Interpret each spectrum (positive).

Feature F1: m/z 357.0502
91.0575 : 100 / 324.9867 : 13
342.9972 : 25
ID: Formula candidates: C12H13N4O7S+ (score 0.35, explains 41%). Observed at 4.0 min.

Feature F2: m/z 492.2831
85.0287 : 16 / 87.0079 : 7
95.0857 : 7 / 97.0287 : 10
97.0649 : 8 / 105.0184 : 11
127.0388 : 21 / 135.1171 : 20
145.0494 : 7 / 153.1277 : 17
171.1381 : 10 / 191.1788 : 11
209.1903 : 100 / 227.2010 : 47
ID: Low-mass fragments fit 171.1381 C10H19O2+, 153.1277 C10H17O+, 135.1171 C10H15+, 105.0184 C3H5O4+, 97.0649 C6H9O+, 97.0287 C5H5O2+, 95.0857 C7H11+, 87.0079 C3H3O3+, 85.0287 C4H5O2+. Formula candidates: C23H42NO10+ (score 0.18, explains 100%). Observed at 4.0 min.

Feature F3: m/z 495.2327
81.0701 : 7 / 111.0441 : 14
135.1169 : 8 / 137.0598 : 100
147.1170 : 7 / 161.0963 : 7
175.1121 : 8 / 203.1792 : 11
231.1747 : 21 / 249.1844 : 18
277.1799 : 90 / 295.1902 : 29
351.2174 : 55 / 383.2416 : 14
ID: Low-mass fragments fit 147.1170 C11H15+, 135.1169 C10H15+, 111.0441 C6H7O2+, 81.0701 C6H9+. Observed at 4.0 min.

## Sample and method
Organism: Cucumis melo
Acquired on: Q Exactive
Material: leaf 3
Treatment: Pseudomonas 1606 and 3610 together
Dataset: bacterized plants
